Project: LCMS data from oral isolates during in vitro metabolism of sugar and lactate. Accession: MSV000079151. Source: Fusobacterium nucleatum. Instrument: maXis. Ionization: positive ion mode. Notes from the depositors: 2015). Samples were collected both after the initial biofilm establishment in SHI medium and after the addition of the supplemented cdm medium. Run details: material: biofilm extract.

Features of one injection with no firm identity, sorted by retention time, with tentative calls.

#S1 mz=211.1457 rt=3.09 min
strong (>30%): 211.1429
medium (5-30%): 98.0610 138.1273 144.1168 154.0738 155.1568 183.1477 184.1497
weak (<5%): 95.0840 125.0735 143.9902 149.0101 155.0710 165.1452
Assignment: Tentatively Cyclo(proline-leucine), CC(C)CC1NC(=O)C2CCCN2C1=O or a related isomer (C11H18N2O2, [M+H]+).

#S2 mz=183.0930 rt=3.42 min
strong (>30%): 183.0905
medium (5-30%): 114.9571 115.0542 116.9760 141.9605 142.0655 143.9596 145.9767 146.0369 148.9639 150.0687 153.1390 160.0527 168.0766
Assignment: Ion formula C12H11N2+; adduct and structure open. This scan alone may not settle the call.

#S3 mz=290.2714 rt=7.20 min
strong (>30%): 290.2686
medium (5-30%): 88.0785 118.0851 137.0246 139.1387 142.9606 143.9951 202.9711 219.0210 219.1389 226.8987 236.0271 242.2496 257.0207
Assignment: Tentative composition C16H36NO3+. This scan alone may not settle the call.

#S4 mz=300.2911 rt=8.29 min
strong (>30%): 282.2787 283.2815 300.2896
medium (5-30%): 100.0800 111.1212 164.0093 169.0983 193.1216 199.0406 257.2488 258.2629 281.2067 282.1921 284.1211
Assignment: Ion C18H38NO2+, likely [M+H]+ of C18H37NO2; structure open.

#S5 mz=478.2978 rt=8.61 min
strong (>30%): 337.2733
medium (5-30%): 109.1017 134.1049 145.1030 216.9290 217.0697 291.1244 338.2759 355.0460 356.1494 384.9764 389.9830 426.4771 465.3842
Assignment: A weak lead: LPE 18:2, C23H44NO7P, [M+H]+. (p = 0.58).
Peaks: 109.1017 = C8H13+ | 337.2733 = C21H37O3+ loss of C2H8NO4P

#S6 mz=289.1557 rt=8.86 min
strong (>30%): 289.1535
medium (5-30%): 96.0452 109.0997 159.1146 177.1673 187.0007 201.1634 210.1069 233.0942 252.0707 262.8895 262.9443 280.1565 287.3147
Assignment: Tentative composition C12H27NaO4P+. This scan alone may not settle the call. Much of the strong signal is not assigned to this ion.

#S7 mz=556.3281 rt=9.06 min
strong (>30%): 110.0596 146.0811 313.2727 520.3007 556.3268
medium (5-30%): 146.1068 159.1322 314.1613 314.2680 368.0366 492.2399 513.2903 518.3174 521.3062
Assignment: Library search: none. No formula scored well. Neutral losses: 2 H2O to 520.3007.

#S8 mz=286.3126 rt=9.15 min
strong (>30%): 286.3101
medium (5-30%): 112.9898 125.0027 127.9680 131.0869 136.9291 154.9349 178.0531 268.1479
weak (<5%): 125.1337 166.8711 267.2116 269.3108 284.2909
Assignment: Tentative composition C18H40NO+. This scan alone may not settle the call.

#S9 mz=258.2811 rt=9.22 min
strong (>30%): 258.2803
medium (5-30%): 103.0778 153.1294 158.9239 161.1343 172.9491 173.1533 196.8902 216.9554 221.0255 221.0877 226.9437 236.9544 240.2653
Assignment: Tentative composition C16H36NO+. This scan alone may not settle the call.

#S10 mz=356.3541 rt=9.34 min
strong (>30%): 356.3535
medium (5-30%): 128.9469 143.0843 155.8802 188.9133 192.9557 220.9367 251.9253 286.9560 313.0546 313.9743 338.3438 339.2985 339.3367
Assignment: Tentative composition C22H46NO2+.

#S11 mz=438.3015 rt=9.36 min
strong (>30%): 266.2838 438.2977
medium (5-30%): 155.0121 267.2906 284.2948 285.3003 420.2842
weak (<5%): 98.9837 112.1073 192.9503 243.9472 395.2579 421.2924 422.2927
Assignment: A weak lead: LPE O-16:1, C21H44NO6P, [M+H]+. (p = 0.56).
Peaks: 98.9837 = H4O4P+ | 266.2838 = C18H36N+ loss of C3H9O6P | 284.2948 = C18H38NO+ loss of C3H7O5P | 395.2579 = C19H40O6P+ loss of C2H5N | 420.2842 = C21H43NO5P+ loss of H2O | 438.2977 = C21H45NO6P+ (precursor)

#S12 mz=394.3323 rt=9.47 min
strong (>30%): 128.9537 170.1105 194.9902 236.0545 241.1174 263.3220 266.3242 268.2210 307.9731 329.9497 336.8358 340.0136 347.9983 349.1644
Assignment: Tentative composition C22H45NNaO3+. Another ion of the same compound would help confirm this. Much of the strong signal is not assigned to this ion.

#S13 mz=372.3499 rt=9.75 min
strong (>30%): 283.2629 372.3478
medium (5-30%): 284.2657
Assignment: Tentative composition C22H46NO3+. This scan alone may not settle the call. (p = 0.85).
Peaks: 283.2629 = C18H35O2+ loss of C4H11NO | 372.3478 = C22H46NO3+ (precursor)

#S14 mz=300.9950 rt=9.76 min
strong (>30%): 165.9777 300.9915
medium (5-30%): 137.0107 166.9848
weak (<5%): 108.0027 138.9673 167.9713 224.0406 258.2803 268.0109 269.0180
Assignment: Tentative composition C14H9N2S3+. (p = 0.65).
Peaks: 165.9777 = C7H4NS2+ loss of C7H5NS | 269.0180 = C14H9N2S2+ loss of S | 300.9915 = C14H9N2S3+ (precursor)

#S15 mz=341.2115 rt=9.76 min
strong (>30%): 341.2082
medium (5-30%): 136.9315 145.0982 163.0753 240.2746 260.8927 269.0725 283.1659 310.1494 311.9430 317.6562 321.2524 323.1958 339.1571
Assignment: Tentative composition C22H29O3+. This scan alone may not settle the call.
